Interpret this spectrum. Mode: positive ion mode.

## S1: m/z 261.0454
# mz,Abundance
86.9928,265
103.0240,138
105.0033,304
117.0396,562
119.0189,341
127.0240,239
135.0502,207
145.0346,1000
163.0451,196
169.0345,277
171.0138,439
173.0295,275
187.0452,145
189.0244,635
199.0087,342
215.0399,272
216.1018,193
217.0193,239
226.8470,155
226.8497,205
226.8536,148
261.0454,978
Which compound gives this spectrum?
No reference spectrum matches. Formula: undetermined. Neutral losses: CH2O2 to 215.0399, C2H2O3 to 187.0452. Energy setting: 30.
